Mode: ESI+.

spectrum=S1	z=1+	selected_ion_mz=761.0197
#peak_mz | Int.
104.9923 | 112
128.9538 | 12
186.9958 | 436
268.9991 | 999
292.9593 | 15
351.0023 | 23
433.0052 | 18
Probably not a sample metabolite as such: salt cluster ion, C18H27O18Na10+. It comes off at 168 s.

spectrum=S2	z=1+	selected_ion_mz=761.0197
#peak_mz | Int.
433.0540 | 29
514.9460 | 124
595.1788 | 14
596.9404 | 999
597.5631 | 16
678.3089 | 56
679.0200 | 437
Probably not a sample metabolite as such: salt cluster ion, C18H27O18Na10+. This scan alone may not settle the call. It comes off at 168 s.

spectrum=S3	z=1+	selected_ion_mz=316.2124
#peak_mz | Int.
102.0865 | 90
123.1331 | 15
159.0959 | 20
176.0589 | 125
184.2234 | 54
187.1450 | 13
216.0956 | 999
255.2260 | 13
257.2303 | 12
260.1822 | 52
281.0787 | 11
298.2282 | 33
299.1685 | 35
The ion is C16H30NO5+. This scan alone may not settle the call. Some main peaks are unassigned, so the spectrum may be mixed. It comes off at 189 s.

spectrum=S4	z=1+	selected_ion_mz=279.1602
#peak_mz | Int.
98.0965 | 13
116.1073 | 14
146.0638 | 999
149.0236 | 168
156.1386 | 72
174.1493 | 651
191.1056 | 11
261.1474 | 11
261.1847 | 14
The ion is C16H23O4+. This scan alone may not settle the call. Some main peaks are unassigned, so the spectrum may be mixed. It comes off at 189 s.

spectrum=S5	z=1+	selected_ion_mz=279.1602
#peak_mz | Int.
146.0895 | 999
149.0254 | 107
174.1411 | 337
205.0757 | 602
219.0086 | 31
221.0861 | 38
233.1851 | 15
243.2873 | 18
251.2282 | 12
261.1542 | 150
The ion is C16H23O4+. This scan alone may not settle the call. Some main peaks are unassigned, so the spectrum may be mixed. It comes off at 190 s.

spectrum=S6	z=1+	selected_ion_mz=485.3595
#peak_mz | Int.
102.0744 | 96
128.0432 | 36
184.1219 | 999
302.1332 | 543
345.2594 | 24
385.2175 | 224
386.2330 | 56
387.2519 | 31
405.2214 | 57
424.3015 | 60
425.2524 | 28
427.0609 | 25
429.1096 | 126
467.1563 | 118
The ion is C26H49N2O6+. This scan alone may not settle the call. It comes off at 191 s.

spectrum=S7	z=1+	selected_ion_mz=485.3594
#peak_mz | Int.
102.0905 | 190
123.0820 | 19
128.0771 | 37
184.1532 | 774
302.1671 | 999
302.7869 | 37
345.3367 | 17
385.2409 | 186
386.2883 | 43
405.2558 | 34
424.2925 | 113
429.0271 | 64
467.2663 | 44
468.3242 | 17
The ion is C26H49N2O6+. This scan alone may not settle the call. Some main peaks are unassigned, so the spectrum may be mixed. It comes off at 200 s.

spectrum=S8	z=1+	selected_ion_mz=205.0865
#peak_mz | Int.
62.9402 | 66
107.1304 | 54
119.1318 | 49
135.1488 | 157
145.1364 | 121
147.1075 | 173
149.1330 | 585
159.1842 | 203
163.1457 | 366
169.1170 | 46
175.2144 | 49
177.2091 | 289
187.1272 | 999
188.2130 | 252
Tentative composition C12H13O3+. This scan alone may not settle the call. Some main peaks are unassigned, so the spectrum may be mixed. It comes off at 203 s.

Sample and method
Organism or sample type: Homo sapiens
Mass spectrometer: LTQ Velos ETD
Clinical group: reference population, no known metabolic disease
Method: LC-MS/MS lipidomics, positive mode
Material: cerebrospinal fluid
Dataset: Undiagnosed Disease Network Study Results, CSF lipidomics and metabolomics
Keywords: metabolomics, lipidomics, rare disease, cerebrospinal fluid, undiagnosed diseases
